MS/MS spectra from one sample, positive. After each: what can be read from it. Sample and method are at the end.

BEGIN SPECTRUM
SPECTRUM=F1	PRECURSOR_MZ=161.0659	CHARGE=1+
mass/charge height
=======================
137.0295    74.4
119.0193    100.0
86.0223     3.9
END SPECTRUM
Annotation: Probably not a sample metabolite as such: magnesium adduct ion, MgC5H13O4+. A better scan would help confirm this. Retention 0.9 min.

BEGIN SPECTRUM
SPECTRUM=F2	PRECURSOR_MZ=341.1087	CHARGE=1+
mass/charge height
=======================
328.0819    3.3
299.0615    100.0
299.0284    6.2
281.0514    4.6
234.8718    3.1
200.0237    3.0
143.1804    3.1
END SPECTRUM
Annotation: Likely siloxane background ion. Retention 1.0 min.

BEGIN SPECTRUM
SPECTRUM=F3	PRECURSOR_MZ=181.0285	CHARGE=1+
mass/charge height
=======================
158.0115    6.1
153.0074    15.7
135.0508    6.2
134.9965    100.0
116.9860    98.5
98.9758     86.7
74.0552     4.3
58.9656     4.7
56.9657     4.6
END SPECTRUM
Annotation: Probably not a sample metabolite as such: calcium adduct ion, CaC6H9N2O2+. Retention 1.0 min.

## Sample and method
Organism: Homo sapiens
Instrument: Thermo Scientific Q Exactive Orbitrap
Study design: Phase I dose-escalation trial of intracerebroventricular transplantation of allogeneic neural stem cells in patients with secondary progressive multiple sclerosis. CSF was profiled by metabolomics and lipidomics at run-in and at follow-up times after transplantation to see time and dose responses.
Run details: material: cerebrospinal fluid; treatment: intracerebroventricular transplantation of allogeneic neural stem cells; clinical group: secondary progressive multiple sclerosis; time: run-in start (before transplantation); method: lipidomics positive mode
Study: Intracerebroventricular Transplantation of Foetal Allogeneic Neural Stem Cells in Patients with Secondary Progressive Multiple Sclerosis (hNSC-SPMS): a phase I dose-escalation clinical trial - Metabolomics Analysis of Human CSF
